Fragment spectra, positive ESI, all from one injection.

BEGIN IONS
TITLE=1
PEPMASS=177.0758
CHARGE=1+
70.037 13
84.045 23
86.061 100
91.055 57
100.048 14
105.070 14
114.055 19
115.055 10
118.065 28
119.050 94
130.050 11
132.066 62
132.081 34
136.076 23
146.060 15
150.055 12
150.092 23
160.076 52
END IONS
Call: Best ion formula, uncertain: C7H13O5+. Another ion of the same compound would help confirm this. Much of the strong signal is not assigned to this ion. Eluted at 3.1 min.

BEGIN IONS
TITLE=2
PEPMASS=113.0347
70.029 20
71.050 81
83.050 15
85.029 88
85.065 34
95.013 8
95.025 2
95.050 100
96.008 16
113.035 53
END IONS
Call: Ion C4H5N2O2+, likely [M+H]+ of C4H4N2O2; structure open. Eluted at 2.8 min.

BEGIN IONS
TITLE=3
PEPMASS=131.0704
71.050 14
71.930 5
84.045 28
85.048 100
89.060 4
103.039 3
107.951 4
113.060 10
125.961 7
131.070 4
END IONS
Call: Ion C6H11O3+, likely [M+H]+ of C6H10O3; structure open. Much of the strong signal is not assigned to this ion. Eluted at 3.1 min.

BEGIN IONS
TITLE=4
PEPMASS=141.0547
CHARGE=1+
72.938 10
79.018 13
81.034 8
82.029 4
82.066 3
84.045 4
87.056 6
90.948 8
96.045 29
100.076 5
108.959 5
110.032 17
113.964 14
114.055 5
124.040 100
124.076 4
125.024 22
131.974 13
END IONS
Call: Ion C7H9O3+, likely [M+H]+ of C7H8O3; structure open. Much of the strong signal is not assigned to this ion. Eluted at 3.3 min.

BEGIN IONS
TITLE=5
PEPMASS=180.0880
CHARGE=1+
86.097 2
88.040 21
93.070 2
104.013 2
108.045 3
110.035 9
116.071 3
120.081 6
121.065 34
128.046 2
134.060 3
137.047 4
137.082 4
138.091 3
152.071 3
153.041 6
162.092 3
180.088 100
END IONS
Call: Best ion formula, uncertain: C7H10N5O+. The call may need more than this one scan. Eluted at 3.3 min.

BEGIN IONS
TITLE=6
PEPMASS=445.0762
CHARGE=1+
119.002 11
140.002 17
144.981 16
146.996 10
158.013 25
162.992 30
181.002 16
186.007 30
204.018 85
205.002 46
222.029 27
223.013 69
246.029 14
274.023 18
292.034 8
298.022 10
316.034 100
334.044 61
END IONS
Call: Reads as metal adduct ion. Estimated probability 0.61. Eluted at 2.9 min.

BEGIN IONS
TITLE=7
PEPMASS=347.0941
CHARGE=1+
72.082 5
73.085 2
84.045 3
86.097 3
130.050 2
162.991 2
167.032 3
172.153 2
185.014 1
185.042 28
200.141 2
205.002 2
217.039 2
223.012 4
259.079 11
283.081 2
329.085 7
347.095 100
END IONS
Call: Mass differences fit H2O to 329.085, C6H10O5 to 185.042. By mass alone: 130.050 C5H8NO3+, 86.097 C5H12N+, 84.045 C4H6NO+. No confident formula. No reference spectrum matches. Eluted at 2.9 min.

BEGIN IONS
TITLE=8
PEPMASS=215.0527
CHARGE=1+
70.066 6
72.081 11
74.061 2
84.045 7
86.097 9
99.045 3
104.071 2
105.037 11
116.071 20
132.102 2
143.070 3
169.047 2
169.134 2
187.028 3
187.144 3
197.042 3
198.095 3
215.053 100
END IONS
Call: Mass differences fit H2O to 197.042, CH2O2 to 169.047. By mass alone: 99.045 C5H7O2+, 84.045 C4H6NO+. No confident formula. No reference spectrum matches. Eluted at 3.4 min.

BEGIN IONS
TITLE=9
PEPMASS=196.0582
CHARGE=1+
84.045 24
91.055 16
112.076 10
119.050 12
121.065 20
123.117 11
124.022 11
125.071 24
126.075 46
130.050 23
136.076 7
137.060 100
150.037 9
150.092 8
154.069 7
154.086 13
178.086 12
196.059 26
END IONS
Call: Composition C7H11NNaO4+; not identified further. Another ion of the same compound would help confirm this. Eluted at 3.0 min.

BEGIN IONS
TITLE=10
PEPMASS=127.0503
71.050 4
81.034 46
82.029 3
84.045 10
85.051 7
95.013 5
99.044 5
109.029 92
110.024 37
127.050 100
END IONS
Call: Ion C5H7N2O2+, likely [M+H]+ of C5H6N2O2; structure open. Eluted at 2.9 min.

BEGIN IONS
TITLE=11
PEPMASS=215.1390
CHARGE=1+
70.066 26 C4H8N+
72.081 59 C4H10N+
74.061 5 C3H8NO+
84.045 10 C4H6NO+
86.097 10 C5H12N+
101.071 4 C4H9N2O+
105.037 7
111.064 2
116.071 100 C5H10NO2+
121.065 2
187.144 8 C9H19N2O2+
197.044 4
215.139 11 C10H19N2O3+ (precursor)
END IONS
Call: Likely Valylproline, CC(C)C(N)C(=O)N1CCCC1C(=O)O or a close isomer (C10H18N2O3, [M+H]+). Class: Carboxylic acids and derivatives. Estimated probability 0.74. Eluted at 3.0 min.
Chance of each structure for C10H18N2O3 [M+H]+: 74% Valylproline, CC(C)C(N)C(=O)N1CCCC1C(=O)O | 26% other

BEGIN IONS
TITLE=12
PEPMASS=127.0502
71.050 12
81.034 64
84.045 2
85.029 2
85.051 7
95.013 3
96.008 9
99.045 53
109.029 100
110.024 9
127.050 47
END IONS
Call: Ion C5H7N2O2+, likely [M+H]+ of C5H6N2O2; structure open. Eluted at 3.3 min.

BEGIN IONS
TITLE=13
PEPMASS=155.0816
70.066 26 C4H8N+
71.050 5 C4H7O+
81.034 7 C5H5O+
82.066 11 C5H8N+
83.013 1
85.040 1 C3H5N2O+
95.061 1
98.061 1 C5H8NO+
99.045 4 C5H7O2+
99.092 7 C5H11N2+
107.061 1
109.029 4 C6H5O2+
110.060 1
127.039 2
127.087 20 C6H11N2O+
137.023 1
137.071 2 C7H9N2O+
155.082 100 C7H11N2O2+ (precursor)
END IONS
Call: Likely Cyclo-prolylglycine, O=C1NCC(=O)N2CCCC12 or a close isomer (C7H10N2O2, [M+H]+). Class: Carboxylic acids and derivatives. Estimated probability 0.89. Eluted at 3.3 min.
Chance of each structure for C7H10N2O2 [M+H]+: 89% Cyclo-prolylglycine, O=C1NCC(=O)N2CCCC12 | 11% other

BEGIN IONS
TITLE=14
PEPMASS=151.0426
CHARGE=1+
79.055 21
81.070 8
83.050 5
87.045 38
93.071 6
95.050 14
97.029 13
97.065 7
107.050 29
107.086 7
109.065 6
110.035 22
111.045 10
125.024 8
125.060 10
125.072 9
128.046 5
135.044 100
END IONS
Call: By mass alone: 87.045 C4H7O2+. No confident formula. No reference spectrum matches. Eluted at 3.3 min.

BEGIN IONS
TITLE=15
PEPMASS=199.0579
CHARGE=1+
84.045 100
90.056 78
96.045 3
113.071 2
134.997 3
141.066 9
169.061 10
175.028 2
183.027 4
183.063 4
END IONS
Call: Best ion formula, uncertain: C7H12NaO5+. Another ion of the same compound would help confirm this. Much of the strong signal is not assigned to this ion. Eluted at 3.2 min.

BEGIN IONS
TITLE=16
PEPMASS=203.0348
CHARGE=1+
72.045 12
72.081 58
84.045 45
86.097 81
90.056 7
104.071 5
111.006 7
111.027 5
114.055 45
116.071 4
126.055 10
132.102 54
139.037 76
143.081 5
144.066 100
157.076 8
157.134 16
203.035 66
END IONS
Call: By mass alone: 126.055 C6H8NO2+, 114.055 C5H8NO2+, 84.045 C4H6NO+, 72.045 C3H6NO+. No confident formula. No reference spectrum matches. Eluted at 2.8 min.

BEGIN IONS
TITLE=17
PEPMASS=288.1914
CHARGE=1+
72.081 100 C4H10N+
73.085 33
81.034 5 C5H5O+
84.045 7 C4H6NO+
85.029 9 C4H5O2+
97.029 6 C5H5O2+
99.045 10 C5H7O2+
105.037 25
127.039 18 C6H7O3+
130.050 5 C5H8NO3+
171.149 24 C9H19N2O+
172.153 43
185.042 20
190.127 6
199.145 8 C10H19N2O2+
200.148 19
225.072 5
271.080 5
END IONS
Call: Ion C13H26N3O4+, likely [M+H]+ of C13H25N3O4; structure open. Estimated probability 0.85. Eluted at 2.9 min.
Chance of each structure for C13H25N3O4 [M+H]+: 35% Val-Ala-Val, CC(NC(=O)C(N)C(C)C)C(=O)NC(C(=O)O)C(C)C | 12% Val-Val-Ala, CC(NC(=O)C(NC(=O)C(N)C(C)C)C(C)C)C(=O)O | 53% other

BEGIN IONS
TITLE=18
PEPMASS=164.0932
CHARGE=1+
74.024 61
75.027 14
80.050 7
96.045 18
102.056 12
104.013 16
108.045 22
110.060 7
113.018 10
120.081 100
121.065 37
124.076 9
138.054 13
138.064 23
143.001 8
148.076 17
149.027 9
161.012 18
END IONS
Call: Best ion formula, uncertain: C7H10N5+. Much of the strong signal is not assigned to this ion. Eluted at 3.3 min.

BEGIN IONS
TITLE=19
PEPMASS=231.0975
74.061 46 C3H8NO+
84.045 93 C4H6NO+
86.097 2
102.055 32 C4H8NO2+
112.076 3
120.066 100 C4H10NO3+
130.050 13 C5H8NO3+
139.086 3
140.071 22 C7H10NO2+
161.012 2
167.081 4
169.061 4 C7H9N2O3+
185.092 8 C8H13N2O3+
213.087 18 C9H13N2O4+
231.100 9 C9H15N2O5+ (precursor)
END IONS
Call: Tentatively Glu-Thr, CC(O)C(NC(=O)C(N)CCC(=O)O)C(=O)O or a related isomer (C9H16N2O6, [M+H-H2O]+). Class: Carboxylic acids and derivatives. Estimated probability 0.62. Eluted at 3.4 min.
Chance of each structure: 25% CC(O)C(NC(=O)C1CCC(=O)N1)C(=O)O as [M+H]+ | 20% Glu-Thr, CC(O)C(NC(=O)C(N)CCC(=O)O)C(=O)O as [M+H-H2O]+ | 4% gamma-glutamylthreonine, CC(O)C(NC(=O)CCC(N)C(=O)O)C(=O)O as [M+H-H2O]+ | 51% other

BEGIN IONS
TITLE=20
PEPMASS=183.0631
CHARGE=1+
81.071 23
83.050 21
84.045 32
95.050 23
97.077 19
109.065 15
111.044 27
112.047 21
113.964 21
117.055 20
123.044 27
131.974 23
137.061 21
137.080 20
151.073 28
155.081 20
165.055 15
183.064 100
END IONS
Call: By mass alone: 117.055 C5H9O3+, 111.044 C6H7O2+, 83.050 C5H7O+, 81.071 C6H9+. No confident formula. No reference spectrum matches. Eluted at 3.1 min.

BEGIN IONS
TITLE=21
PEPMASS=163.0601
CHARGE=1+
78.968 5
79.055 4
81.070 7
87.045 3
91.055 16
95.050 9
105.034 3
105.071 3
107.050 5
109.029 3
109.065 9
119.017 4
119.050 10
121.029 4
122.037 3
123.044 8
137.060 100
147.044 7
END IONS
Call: Composition C6H11O5+; not identified further. A better scan would help confirm this. Much of the strong signal is not assigned to this ion. Eluted at 3.2 min.

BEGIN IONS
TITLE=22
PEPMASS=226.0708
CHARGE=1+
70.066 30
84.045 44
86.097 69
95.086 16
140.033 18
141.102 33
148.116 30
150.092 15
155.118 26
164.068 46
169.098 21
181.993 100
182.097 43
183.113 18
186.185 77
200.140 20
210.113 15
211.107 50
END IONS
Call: Best ion formula, uncertain: C10H12NO5+. The call may need more than this one scan. Much of the strong signal is not assigned to this ion. Eluted at 3.0 min.

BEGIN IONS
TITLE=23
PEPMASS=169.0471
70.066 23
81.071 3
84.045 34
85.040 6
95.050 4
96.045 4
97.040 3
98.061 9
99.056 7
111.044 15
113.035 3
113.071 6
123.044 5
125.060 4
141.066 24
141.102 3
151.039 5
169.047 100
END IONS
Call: By mass alone: 113.035 C4H5N2O2+, 99.056 C4H7N2O+, 97.040 C4H5N2O+, 96.045 C5H6NO+. No confident formula. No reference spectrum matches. Eluted at 3.0 min.

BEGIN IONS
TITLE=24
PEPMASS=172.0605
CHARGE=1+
70.066 4 C4H8N+
84.045 88 C4H6NO+
98.061 15 C5H8NO+
102.055 22 C4H8NO2+
107.951 2
112.040 3
125.961 3
126.055 23 C6H8NO2+
130.050 100 C5H8NO3+
130.967 3
144.066 3
148.977 8
172.060 5 C7H10NO4+ (precursor)
END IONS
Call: Tentatively N-acetyl-dl-glutamic acid, CC(=O)NC(CCC(=O)O)C(=O)O or a related isomer (C7H11NO5, [M+H-H2O]+). Estimated probability 0.53. Eluted at 3.4 min.
Chance of each structure for C7H11NO5 [M+H-H2O]+: 32% N-acetyl-dl-glutamic acid, CC(=O)NC(CCC(=O)O)C(=O)O | 68% other

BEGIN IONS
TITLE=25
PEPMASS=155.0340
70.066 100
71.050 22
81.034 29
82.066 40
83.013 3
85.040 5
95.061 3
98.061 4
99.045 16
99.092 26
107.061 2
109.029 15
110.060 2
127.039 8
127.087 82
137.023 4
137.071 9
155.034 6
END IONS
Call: Mass differences fit CH2O2 to 109.029, C2H2O3 to 81.034. By mass alone: 127.039 C6H7O3+, 109.029 C6H5O2+, 99.045 C5H7O2+, 85.040 C3H5N2O+, 81.034 C5H5O+, 71.050 C4H7O+. No confident formula. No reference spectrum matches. Eluted at 3.3 min.

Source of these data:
Organism listed for the study: Streptomyces
Mass spectrometer: Q Exactive
Genotype: wild type
Extract: methanol
Study: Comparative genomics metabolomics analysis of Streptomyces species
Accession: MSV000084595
